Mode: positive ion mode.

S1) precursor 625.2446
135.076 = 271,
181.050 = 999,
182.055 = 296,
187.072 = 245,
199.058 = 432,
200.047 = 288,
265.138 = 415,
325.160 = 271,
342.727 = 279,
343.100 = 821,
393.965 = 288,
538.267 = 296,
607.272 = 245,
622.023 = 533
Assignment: Best ion formula, uncertain: C30H41O14+. This scan alone may not settle the call. Much of the strong signal is not assigned to this ion. Elutes at 3.3 min.

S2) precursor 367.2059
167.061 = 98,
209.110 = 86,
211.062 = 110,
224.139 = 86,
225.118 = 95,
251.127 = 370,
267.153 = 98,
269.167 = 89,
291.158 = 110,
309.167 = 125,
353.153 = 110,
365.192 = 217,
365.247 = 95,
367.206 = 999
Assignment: Best ion formula, uncertain: C22H27N2O3+. This scan alone may not settle the call. Elutes at 3.4 min.

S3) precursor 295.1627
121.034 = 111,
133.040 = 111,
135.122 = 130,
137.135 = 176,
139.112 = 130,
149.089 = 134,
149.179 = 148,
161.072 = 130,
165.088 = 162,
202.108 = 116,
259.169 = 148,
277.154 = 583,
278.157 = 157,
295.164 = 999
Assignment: Tentatively N-octanoylglutamine, CCCCCCCC(=O)NC(CCC(N)=O)C(=O)O or a related isomer (C13H24N2O4, [M+Na]+). This ion alone may not settle the call. Elutes at 3.4 min.
Fragment ions: 133.040 C7H5N2O+; 139.112 C9H15O+; 161.072 C9H9N2O+; 202.108 C9H16NO4+ (C4H8NNa lost); 277.154 C13H22N2NaO3+ (H2O lost); 295.164 precursor

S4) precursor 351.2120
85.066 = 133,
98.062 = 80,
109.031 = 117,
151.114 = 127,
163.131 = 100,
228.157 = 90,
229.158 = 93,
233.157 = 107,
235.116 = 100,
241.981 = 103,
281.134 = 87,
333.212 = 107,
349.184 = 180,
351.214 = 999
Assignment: Best ion formula, uncertain: C20H31O5+. This scan alone may not settle the call. Elutes at 3.4 min.

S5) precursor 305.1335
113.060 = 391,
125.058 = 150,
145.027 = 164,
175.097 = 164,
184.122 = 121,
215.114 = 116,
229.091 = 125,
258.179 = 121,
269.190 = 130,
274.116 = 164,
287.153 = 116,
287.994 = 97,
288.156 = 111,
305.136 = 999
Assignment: Best ion formula, uncertain: C15H22NaO5+. This ion alone may not settle the call. Elutes at 3.4 min.

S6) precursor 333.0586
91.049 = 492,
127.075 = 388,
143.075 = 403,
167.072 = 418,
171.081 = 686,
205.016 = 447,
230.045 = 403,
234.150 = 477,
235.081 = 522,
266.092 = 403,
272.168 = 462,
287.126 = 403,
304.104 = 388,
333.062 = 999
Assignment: Best ion formula, uncertain: C12H14N4NaO4S+. This ion alone may not settle the call. Elutes at 3.4 min.

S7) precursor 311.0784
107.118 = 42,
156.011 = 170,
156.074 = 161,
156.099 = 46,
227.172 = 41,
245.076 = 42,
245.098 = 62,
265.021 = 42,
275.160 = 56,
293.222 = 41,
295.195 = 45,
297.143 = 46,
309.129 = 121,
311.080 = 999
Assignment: [M+H]+ of C12H14N4O4S; best candidate, uncertain: Sulfadimethoxine, COc1cc(NS(=O)(=O)c2ccc(N)cc2)nc(OC)n1. Elutes at 3.4 min.

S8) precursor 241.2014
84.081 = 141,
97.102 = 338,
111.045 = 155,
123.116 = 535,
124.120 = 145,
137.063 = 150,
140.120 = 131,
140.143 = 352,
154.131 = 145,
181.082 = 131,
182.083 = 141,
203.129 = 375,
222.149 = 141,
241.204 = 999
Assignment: By mass alone: 140.143 C9H18N+, 97.102 C7H13+, 84.081 C5H10N+. Elutes at 3.5 min.

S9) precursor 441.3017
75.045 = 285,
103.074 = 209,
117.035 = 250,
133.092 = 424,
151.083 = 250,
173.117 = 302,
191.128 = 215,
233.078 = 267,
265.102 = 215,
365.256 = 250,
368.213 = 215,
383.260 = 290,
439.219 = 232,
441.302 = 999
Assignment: By mass alone: 75.045 C3H7O2+. Elutes at 3.5 min.

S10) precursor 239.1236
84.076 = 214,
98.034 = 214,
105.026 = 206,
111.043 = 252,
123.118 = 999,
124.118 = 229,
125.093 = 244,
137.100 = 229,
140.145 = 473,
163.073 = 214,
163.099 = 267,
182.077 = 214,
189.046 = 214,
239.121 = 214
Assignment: By mass alone: 140.145 C9H18N+, 123.118 C9H15+. Elutes at 3.5 min.

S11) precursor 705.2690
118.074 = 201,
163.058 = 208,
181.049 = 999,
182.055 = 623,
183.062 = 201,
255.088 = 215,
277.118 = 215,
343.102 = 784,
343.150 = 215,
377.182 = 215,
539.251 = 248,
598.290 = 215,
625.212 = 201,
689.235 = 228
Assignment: Likely formula C35H44O15 ([M+H]+, ion C35H45O15+). Likely class: Lignan glycosides. This scan alone may not settle the call. Elutes at 3.5 min.
Candidates for C35H44O15 [M+H]+, with the chance of each: COc1cc(CC(CO)C(CO)Cc2ccc(OC3OC(COC(=O)c4cc(OC)c(O)c(OC)c4)C(O)C(O)C3O)c(OC)c2)ccc1O (in silico) 0.13; other 0.87
Fragment ions: 181.049 C9H9O4+; 255.088 C12H15O6+; 343.102 C15H19O9+; 377.182 C17H29O9+; 539.251 C27H39O11+; 625.212 C29H37O15+ (C6H8 lost)

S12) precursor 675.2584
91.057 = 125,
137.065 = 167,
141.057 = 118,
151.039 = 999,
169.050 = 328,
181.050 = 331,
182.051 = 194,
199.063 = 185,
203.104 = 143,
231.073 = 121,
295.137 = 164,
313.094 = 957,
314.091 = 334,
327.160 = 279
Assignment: Tentatively COc1cc(CC(CO)C(CO)Cc2ccc(OC3OC(COC(=O)c4ccc(O)c(OC)c4)C(O)C(O)C3O)c(OC)c2)ccc1O or a related isomer (C34H42O14, [M+H]+). Likely class: Lignan glycosides. This scan alone may not settle the call. Elutes at 3.5 min.
Candidates for C34H42O14 [M+H]+, with the chance of each: COc1cc(CC(CO)C(CO)Cc2ccc(OC3OC(COC(=O)c4ccc(O)c(OC)c4)C(O)C(O)C3O)c(OC)c2)ccc1O 0.36; other 0.64
Fragment ions: 151.039 C8H7O3+; 169.050 C8H9O4+; 181.050 C9H9O4+; 231.073 C6H15O9+; 295.137 C12H23O8+; 313.094 C14H17O8+; 327.160 C20H23O4+

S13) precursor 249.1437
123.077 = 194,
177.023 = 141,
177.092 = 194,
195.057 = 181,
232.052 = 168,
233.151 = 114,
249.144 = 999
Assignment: Best ion formula, uncertain: C13H22NaO3+. This ion alone may not settle the call. Elutes at 3.5 min.

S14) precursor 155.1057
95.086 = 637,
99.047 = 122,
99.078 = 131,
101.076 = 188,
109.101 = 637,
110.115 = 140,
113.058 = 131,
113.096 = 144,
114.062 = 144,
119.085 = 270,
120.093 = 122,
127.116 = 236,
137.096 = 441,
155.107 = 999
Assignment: Likely formula C9H14O2 ([M+H]+, ion C9H15O2+). This scan alone may not settle the call. Elutes at 3.5 min.
Candidates for C9H14O2 [M+H]+, with the chance of each: 5-pent-1-enyloxolan-2-one, CCCC=CC1CCC(=O)O1 0.13; 5-(3-methylbut-1-enyl)oxolan-2-one, CC(C)C=CC1CCC(=O)O1 0.04; other 0.83
Fragment ions: 95.086 C7H11+ (C2H4O2 lost); 109.101 C8H13+ (CH2O2 lost); 113.096 C7H13O+ (C2H2O lost); 119.085 C9H11+ (2 H2O lost); 137.096 C9H13O+ (H2O lost); 155.107 precursor

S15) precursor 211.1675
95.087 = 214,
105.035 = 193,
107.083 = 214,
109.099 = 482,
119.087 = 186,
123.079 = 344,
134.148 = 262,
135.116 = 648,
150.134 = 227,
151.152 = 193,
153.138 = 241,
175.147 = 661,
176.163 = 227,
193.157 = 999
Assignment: Ion formula C13H23O2+; adduct and structure open. This scan alone may not settle the call. Elutes at 3.6 min.

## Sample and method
Source: Homo sapiens
Instrument: maXis
Sample metadata: method: reverse phase C18, positive ESI, Maxis Impact II; material: skin swab, lower back; clinical group: healthy; time: Week 3
Project: Lululemon clothes study
